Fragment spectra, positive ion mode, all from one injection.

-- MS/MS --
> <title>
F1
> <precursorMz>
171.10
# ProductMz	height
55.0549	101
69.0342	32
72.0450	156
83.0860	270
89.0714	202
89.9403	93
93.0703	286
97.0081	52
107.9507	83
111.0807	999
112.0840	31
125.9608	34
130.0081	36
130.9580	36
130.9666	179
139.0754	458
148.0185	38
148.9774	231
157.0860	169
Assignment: Low-mass fragments fit 157.0860 C8H13O3+, 111.0807 C7H11O+, 93.0703 C7H9+. No formula scored well. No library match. RT 4.0 min.

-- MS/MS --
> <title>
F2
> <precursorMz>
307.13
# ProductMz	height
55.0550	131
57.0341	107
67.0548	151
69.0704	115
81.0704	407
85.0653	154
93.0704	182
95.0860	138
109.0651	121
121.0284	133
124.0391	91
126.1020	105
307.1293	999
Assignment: Low-mass fragments fit 124.0391 C6H6NO2+, 109.0651 C7H9O+, 95.0860 C7H11+, 93.0704 C7H9+, 85.0653 C5H9O+, 81.0704 C6H9+, 69.0704 C5H9+, 67.0548 C5H7+, 57.0341 C3H5O+. No formula scored well. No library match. RT 4.0 min.

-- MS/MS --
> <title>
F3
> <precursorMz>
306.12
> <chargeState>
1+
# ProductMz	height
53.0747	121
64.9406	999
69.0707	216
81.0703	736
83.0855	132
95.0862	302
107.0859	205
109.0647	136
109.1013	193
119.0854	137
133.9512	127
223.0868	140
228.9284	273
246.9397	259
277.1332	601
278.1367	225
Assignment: Low-mass fragments fit 119.0854 C9H11+, 109.1013 C8H13+, 109.0647 C7H9O+, 107.0859 C8H11+, 95.0862 C7H11+, 83.0855 C6H11+, 81.0703 C6H9+. No formula scored well. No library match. RT 4.0 min.

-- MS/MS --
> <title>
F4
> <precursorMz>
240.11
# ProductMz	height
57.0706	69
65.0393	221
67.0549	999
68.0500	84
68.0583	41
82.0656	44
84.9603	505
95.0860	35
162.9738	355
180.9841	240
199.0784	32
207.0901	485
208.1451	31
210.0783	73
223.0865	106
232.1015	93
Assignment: Low-mass fragments fit 68.0500 C4H6N+, 67.0549 C5H7+, 65.0393 C5H5+. No formula scored well. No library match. RT 4.0 min.

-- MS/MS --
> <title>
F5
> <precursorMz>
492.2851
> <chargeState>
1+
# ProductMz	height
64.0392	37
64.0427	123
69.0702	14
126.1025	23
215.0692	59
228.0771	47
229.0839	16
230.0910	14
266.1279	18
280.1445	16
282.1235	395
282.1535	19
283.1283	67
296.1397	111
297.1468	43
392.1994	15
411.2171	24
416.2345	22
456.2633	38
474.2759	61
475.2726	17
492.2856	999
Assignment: Low-mass fragments fit 126.1025 C6H12N3+. No formula scored well. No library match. RT 4.0 min.

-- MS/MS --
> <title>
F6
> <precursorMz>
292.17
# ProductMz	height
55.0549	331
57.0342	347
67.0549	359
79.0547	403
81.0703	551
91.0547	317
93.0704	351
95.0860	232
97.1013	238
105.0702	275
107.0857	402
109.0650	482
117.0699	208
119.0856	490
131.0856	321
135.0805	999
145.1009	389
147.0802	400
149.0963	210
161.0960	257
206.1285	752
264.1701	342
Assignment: Low-mass fragments fit 145.1009 C11H13+, 135.0805 C9H11O+, 131.0856 C10H11+, 119.0856 C9H11+, 117.0699 C9H9+, 109.0650 C7H9O+, 107.0857 C8H11+, 105.0702 C8H9+, 97.1013 C7H13+, 95.0860 C7H11+, 93.0704 C7H9+, 91.0547 C7H7+, 81.0703 C6H9+, 79.0547 C6H7+, 67.0549 C5H7+, 55.0549 C4H7+. Often a marker: 91.0547 (benzyl or tropylium); isomers are possible. No formula scored well. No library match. RT 4.0 min.

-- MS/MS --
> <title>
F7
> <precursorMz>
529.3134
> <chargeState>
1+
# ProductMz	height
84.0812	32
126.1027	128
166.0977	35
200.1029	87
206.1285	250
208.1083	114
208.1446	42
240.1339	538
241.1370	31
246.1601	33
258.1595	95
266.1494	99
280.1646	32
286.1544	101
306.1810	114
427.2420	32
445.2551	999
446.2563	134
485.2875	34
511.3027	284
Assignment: Low-mass fragments fit 126.1027 C6H12N3+. No formula scored well. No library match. RT 4.1 min.

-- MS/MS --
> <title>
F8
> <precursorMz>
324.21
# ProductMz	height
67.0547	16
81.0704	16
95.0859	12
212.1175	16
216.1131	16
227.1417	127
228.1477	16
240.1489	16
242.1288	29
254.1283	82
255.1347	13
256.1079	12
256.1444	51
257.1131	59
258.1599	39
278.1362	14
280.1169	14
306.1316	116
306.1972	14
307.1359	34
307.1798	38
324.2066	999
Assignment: Low-mass fragments fit 95.0859 C7H11+, 81.0704 C6H9+, 67.0547 C5H7+. No formula scored well. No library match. RT 4.1 min.

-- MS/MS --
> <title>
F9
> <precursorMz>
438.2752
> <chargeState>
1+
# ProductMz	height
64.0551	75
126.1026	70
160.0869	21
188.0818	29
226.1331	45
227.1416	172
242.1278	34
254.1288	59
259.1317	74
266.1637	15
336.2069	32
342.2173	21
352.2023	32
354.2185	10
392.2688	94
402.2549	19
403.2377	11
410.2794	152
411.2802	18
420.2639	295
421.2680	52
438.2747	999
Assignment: Low-mass fragments fit 160.0869 C9H10N3+, 126.1026 C6H12N3+. No formula scored well. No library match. RT 4.2 min.

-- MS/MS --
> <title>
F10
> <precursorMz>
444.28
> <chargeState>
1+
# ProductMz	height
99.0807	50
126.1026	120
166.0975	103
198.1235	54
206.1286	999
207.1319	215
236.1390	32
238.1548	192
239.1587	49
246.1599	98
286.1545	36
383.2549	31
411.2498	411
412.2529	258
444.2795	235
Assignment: Low-mass fragments fit 166.0975 C8H12N3O+, 126.1026 C6H12N3+. No formula scored well. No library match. RT 4.2 min.

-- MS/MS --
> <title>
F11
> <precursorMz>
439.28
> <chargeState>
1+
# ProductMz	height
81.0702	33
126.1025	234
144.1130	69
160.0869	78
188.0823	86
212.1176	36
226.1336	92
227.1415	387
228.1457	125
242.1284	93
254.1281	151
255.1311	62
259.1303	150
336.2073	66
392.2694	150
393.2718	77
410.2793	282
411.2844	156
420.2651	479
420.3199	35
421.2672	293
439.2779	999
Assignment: Low-mass fragments fit 160.0869 C9H10N3+, 144.1130 C6H14N3O+, 126.1025 C6H12N3+, 81.0702 C6H9+. No formula scored well. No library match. RT 4.2 min.

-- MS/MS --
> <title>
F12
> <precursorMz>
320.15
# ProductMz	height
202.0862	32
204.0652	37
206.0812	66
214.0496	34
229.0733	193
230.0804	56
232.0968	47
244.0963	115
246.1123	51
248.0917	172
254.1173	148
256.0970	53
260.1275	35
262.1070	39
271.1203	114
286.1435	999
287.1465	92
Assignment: No formula scored well. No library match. RT 4.2 min.

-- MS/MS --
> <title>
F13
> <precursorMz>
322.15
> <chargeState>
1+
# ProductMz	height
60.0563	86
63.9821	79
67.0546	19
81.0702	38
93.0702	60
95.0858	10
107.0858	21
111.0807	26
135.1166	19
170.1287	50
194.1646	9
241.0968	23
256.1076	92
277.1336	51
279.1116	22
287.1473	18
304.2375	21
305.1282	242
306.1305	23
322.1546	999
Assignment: Low-mass fragments fit 170.1287 C8H16N3O+, 111.0807 C7H11O+, 107.0858 C8H11+, 93.0702 C7H9+, 81.0702 C6H9+, 67.0546 C5H7+. No formula scored well. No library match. RT 4.3 min.

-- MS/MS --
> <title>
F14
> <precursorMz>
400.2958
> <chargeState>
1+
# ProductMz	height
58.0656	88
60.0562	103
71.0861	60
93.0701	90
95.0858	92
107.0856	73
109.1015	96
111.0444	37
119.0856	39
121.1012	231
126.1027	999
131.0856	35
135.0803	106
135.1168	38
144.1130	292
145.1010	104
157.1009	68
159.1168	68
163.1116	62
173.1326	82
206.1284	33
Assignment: Low-mass fragments fit 173.1326 C13H17+, 163.1116 C11H15O+, 159.1168 C12H15+, 145.1010 C11H13+, 144.1130 C6H14N3O+, 135.0803 C9H11O+, 126.1027 C6H12N3+, 121.1012 C9H13+, 109.1015 C8H13+, 107.0856 C8H11+, 95.0858 C7H11+, 93.0701 C7H9+, 71.0861 C5H11+, 58.0656 C3H8N+. No formula scored well. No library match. RT 4.3 min.

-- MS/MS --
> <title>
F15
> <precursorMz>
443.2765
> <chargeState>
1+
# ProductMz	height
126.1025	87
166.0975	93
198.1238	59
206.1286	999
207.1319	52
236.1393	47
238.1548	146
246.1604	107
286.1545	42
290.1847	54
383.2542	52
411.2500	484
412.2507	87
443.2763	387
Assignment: Low-mass fragments fit 166.0975 C8H12N3O+, 126.1025 C6H12N3+. No formula scored well. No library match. RT 4.3 min.

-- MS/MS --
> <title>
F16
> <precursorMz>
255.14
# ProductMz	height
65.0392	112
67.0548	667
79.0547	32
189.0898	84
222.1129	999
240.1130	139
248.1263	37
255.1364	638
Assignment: Low-mass fragments fit 67.0548 C5H7+, 65.0392 C5H5+. No formula scored well. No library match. RT 4.4 min.

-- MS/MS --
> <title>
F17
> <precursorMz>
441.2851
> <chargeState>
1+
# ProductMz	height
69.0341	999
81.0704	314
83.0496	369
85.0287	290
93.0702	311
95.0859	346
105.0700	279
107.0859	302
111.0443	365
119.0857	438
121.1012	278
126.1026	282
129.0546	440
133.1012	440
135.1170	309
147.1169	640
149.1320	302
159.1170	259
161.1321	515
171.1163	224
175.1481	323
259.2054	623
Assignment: Low-mass fragments fit 159.1170 C12H15+, 147.1169 C11H15+, 135.1170 C10H15+, 133.1012 C10H13+, 129.0546 C6H9O3+, 126.1026 C6H12N3+, 121.1012 C9H13+, 119.0857 C9H11+, 111.0443 C6H7O2+, 107.0859 C8H11+, 105.0700 C8H9+, 95.0859 C7H11+, 93.0702 C7H9+, 85.0287 C4H5O2+, 83.0496 C5H7O+, 81.0704 C6H9+, 69.0341 C4H5O+. No formula scored well. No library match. RT 4.4 min.

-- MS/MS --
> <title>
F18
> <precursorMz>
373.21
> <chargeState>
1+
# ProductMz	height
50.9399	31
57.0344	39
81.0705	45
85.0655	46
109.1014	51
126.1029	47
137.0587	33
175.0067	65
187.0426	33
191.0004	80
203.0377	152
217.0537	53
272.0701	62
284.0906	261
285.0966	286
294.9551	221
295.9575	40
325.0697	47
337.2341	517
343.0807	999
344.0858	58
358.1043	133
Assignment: Low-mass fragments fit 109.1014 C8H13+. No formula scored well. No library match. RT 4.5 min.

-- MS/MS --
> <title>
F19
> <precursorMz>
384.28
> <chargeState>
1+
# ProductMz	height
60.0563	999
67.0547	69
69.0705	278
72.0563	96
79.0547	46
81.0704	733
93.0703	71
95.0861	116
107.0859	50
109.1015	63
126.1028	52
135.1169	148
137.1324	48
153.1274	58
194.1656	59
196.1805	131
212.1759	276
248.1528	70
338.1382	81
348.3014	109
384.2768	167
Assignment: Low-mass fragments fit 153.1274 C10H17O+, 135.1169 C10H15+, 126.1028 C6H12N3+, 109.1015 C8H13+, 107.0859 C8H11+, 95.0861 C7H11+, 93.0703 C7H9+, 81.0704 C6H9+, 69.0705 C5H9+, 67.0547 C5H7+. No formula scored well. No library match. RT 4.5 min.

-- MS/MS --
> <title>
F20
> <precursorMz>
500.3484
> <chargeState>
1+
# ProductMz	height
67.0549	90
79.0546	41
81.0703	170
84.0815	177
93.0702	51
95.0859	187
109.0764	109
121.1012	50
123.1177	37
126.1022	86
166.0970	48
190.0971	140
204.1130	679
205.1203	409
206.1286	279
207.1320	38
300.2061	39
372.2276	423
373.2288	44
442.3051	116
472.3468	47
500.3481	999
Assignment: Low-mass fragments fit 121.1012 C9H13+, 109.0764 C6H9N2+, 95.0859 C7H11+, 93.0702 C7H9+, 84.0815 C5H10N+, 81.0703 C6H9+, 79.0546 C6H7+, 67.0549 C5H7+. Often a marker: 84.0815 (lysine or pipecolate immonium); isomers are possible. No formula scored well. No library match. RT 4.6 min.

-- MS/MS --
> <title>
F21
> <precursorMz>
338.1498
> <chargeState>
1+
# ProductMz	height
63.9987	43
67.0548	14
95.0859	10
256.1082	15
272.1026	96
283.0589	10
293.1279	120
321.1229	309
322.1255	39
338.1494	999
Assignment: No formula scored well. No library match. RT 4.7 min.

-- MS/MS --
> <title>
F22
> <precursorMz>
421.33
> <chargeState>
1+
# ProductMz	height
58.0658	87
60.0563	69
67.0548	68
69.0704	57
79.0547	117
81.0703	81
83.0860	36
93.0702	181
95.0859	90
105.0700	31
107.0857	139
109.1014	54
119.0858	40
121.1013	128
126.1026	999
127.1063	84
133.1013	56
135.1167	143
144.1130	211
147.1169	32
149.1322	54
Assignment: Low-mass fragments fit 149.1322 C11H17+, 144.1130 C6H14N3O+, 135.1167 C10H15+, 133.1013 C10H13+, 126.1026 C6H12N3+, 121.1013 C9H13+, 109.1014 C8H13+, 107.0857 C8H11+, 95.0859 C7H11+, 93.0702 C7H9+, 81.0703 C6H9+, 79.0547 C6H7+, 69.0704 C5H9+, 67.0548 C5H7+, 58.0658 C3H8N+. No formula scored well. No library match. RT 4.7 min.

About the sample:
Organism: Euphorbiaceae
Acquired on: Q-Exactive Plus
Preparation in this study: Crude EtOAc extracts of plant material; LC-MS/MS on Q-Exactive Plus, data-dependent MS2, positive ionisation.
Setting: New Caledonia
Extract: ethyl acetate
Method: Q-Exactive Plus, ddMS2, positive mode
Material: plant crude extract
Title: New Caledonian Euphorbiaceae part2
Repository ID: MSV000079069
